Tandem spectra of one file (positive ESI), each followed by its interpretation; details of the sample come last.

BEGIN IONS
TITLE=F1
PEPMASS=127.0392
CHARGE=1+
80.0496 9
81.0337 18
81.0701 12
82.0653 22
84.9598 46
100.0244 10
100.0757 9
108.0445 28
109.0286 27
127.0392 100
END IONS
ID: Ion formula C6H7O3+; adduct and structure open. This scan alone may not settle the call. RT 0.6 min.

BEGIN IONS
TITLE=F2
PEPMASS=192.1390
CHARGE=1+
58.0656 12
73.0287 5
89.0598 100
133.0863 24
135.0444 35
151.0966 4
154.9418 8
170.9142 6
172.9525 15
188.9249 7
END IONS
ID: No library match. No confident formula. Fragments with one fitting formula: 58.0656 C3H8N+. RT 0.7 min.

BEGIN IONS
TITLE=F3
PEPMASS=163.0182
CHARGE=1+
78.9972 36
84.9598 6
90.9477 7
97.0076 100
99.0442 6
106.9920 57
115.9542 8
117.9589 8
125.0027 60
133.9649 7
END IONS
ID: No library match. No confident formula. RT 0.9 min.

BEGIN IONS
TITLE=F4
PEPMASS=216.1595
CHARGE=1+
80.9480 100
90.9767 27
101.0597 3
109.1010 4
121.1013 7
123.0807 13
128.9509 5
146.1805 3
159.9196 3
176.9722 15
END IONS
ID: Best ion formula, uncertain: C11H22NO3+. Much of the strong signal is not assigned to this ion. RT 3.5 min.

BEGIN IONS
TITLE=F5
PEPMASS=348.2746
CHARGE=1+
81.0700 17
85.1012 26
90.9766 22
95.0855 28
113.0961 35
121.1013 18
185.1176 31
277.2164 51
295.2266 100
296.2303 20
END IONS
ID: Tentatively the lipid FA 18:1;O3 (C18H34O5, [M+NH4]+). Confidence 0.55. RT 5.4 min.
Peak assignments: 295.2266 = C18H31O3+ (loss of 2 H2O + NH3); 277.2164 = C18H29O2+ (loss of H9NO3); 185.1176 = C10H17O3+ (loss of C8H21NO2); 121.1013 = C9H13+; 113.0961 = C7H13O+; 95.0855 = C7H11+; 85.1012 = C6H13+; 81.0700 = C6H9+

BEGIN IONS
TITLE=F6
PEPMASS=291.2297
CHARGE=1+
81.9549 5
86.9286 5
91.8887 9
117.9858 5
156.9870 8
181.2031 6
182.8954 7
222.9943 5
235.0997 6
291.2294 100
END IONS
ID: Ion formula C17H32NaO2+; adduct and structure open. Another ion of the same compound would help confirm this. RT 6.7 min.

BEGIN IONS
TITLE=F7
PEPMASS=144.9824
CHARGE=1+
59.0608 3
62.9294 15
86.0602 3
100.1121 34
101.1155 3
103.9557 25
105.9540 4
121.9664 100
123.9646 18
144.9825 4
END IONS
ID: Likely inorganic or metal-containing ion. Confidence 0.80. RT 6.9 min.

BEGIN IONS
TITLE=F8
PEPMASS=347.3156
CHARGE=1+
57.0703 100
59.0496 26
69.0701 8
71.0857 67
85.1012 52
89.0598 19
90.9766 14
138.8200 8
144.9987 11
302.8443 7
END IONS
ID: Tentatively 2-[2-(2-tetradecoxyethoxy)ethoxy]ethanol, CCCCCCCCCCCCCCOCCOCCOCCO or a related isomer (C20H42O4, [M+H]+). Confidence 0.55. RT 7.7 min.
Candidates for C20H42O4 [M+H]+, with the chance of each: 2-[2-(2-tetradecoxyethoxy)ethoxy]ethanol, CCCCCCCCCCCCCCOCCOCCOCCO, p=0.55; CC(C)CCCCCCCCCCCOCCOCCOCCO (in silico), p=0.03; something else, p=0.42
Peak assignments: 85.1012 = C6H13+; 71.0857 = C5H11+; 69.0701 = C5H9+; 59.0496 = C3H7O+; 57.0703 = C4H9+

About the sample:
MS platform: Q Exactive
Study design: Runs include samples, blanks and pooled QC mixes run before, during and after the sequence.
Title: Laboratory UC Berkeley Metabolomics
Keywords: metabolomics, LC/MS
